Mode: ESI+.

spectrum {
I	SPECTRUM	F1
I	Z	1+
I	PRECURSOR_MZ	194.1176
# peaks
58.0655 = 224 = C3H8N+ (C8H8O2 lost)
71.9521 = 138
107.0490 = 19
107.8825 = 13
111.9682 = 68
112.9782 = 22
119.0852 = 17
123.0441 = 18
129.9793 = 50
130.9886 = 68
133.1012 = 99 = C10H13+ (CH3NO2 lost)
135.0439 = 611 = C8H7O2+ (C3H9N lost)
135.1164 = 24
136.0471 = 19
138.1264 = 18
148.9773 = 19
149.0598 = 25 = C9H9O2+ (C2H7N lost)
194.1174 = 999 = C11H16NO2+ precursor
}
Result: Ion C11H16NO2+, likely [M]+ of C11H16NO2; structure open. Confidence 0.79. RT = 2.8 min.
Chance of each structure for C11H16NO2 [M]+: (4-carboxyphenyl)methyl-trimethylazanium, C[N+](C)(C)Cc1ccc(C(=O)O)cc1 (48%); (3-carboxyphenyl)methyl-trimethylazanium, C[N+](C)(C)Cc1cccc(C(=O)O)c1 (3%); something else (49%)

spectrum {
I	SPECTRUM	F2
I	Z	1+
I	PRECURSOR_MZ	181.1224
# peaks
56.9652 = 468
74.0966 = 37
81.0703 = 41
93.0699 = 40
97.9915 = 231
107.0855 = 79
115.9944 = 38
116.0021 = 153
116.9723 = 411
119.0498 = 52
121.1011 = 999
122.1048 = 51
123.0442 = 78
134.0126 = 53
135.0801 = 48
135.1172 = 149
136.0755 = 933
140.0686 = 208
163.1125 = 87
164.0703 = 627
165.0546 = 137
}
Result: Ion C11H17O2+, likely [M+H]+ of C11H16O2; structure open. Some main peaks are unassigned, so the spectrum may be mixed. RT = 2.9 min

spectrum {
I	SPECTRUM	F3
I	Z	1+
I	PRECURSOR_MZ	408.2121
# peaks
70.0654 = 73 = C4H8N+
72.0810 = 46 = C4H10N+
84.0450 = 58 = C4H6NO+
84.0808 = 53 = C5H10N+
86.0964 = 999 = C5H12N+
120.0807 = 298 = C8H10N+
129.1026 = 72 = C6H13N2O+
132.1019 = 77 = C6H14NO2+
166.0864 = 82 = C9H12NO2+
215.1393 = 216 = C10H19N2O3+ (C10H11NO3 lost)
231.1129 = 94 = C13H15N2O2+ (C7H15NO4 lost)
243.1323 = 63
310.7779 = 50
365.3951 = 57
}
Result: [M+H]+ of C20H29N3O6; a weak lead is Ile-Glu-Phe, CCC(C)C(N)C(=O)NC(CCC(=O)O)C(=O)NC(Cc1ccccc1)C(=O)O or something close to it. Confidence 0.52. RT = 2.9 min.
Chance of each structure for C20H29N3O6 [M+H]+: Ile-Glu-Phe, CCC(C)C(N)C(=O)NC(CCC(=O)O)C(=O)NC(Cc1ccccc1)C(=O)O (34%); Leu-Glu-Phe, CC(C)CC(N)C(=O)NC(CCC(=O)O)C(=O)NC(Cc1ccccc1)C(=O)O (9%); Glu-Ile-Phe, CCC(C)C(NC(=O)C(N)CCC(=O)O)C(=O)NC(Cc1ccccc1)C(=O)O (4%); something else (53%)

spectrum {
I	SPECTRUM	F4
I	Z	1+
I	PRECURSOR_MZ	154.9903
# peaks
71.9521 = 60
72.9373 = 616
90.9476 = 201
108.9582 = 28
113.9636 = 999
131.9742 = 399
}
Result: Reads as inorganic or metal-containing ion. Confidence 0.80. RT = 2.9 min

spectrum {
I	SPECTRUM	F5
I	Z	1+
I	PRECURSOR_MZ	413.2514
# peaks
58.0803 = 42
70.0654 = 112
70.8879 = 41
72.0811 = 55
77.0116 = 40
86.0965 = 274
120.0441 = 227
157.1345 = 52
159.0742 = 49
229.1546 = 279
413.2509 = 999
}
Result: Low-mass fragments fit 86.0965 C5H12N+, 72.0811 C4H10N+, 70.0654 C4H8N+. No formula scored well. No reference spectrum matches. RT = 3.0 min

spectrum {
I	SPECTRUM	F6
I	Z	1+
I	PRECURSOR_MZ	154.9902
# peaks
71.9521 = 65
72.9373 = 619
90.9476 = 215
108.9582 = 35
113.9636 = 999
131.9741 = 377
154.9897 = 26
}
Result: Reads as inorganic or metal-containing ion. Confidence 0.80. RT = 3.1 min

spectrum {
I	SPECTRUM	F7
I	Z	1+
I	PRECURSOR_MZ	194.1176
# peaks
58.0656 = 196 = C3H8N+ (C8H8O2 lost)
71.9521 = 184
95.0851 = 14
107.0488 = 51 = C7H7O+ (C4H9NO lost)
111.9685 = 87
112.9784 = 78
129.9786 = 26
130.9890 = 73
133.1007 = 13
135.0440 = 660 = C8H7O2+ (C3H9N lost)
136.0480 = 21
149.0002 = 19
194.1173 = 999 = C11H16NO2+ precursor
}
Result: Ion C11H16NO2+, likely [M]+ of C11H16NO2; structure open. Confidence 0.81. RT = 3.2 min.
Chance of each structure for C11H16NO2 [M]+: (4-carboxyphenyl)methyl-trimethylazanium, C[N+](C)(C)Cc1ccc(C(=O)O)cc1 (48%); (3-carboxyphenyl)methyl-trimethylazanium, C[N+](C)(C)Cc1cccc(C(=O)O)c1 (3%); something else (49%)

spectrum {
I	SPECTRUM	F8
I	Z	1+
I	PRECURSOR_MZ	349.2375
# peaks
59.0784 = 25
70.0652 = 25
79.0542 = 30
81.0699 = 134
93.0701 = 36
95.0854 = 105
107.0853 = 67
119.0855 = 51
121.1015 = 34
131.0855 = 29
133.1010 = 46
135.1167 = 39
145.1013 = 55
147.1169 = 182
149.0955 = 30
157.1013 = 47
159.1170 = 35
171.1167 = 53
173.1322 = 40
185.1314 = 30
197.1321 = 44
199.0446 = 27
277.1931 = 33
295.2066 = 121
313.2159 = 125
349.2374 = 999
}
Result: Precursor loses 2 H2O to 313.2159, 3 H2O to 295.2066. Low-mass fragments fit 173.1322 C13H17+, 171.1167 C13H15+, 159.1170 C12H15+, 157.1013 C12H13+, 147.1169 C11H15+, 145.1013 C11H13+, 135.1167 C10H15+, 133.1010 C10H13+, 131.0855 C10H11+, 121.1015 C9H13+, 119.0855 C9H11+, 107.0853 C8H11+, 95.0854 C7H11+, 93.0701 C7H9+, 81.0699 C6H9+, 79.0542 C6H7+, 70.0652 C4H8N+. No formula scored well. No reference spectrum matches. RT = 3.3 min

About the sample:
Species: Rattus norvegicus
Mass spectrometer: Q Exactive
Preparation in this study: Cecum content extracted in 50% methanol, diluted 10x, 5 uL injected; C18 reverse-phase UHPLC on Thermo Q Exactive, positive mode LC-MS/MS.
Extract: 50% MeOH
Material: cecum
Method: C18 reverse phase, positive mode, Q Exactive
Setting: site NY
Project: CMI - SEED - Cecum Metabolomics
Repository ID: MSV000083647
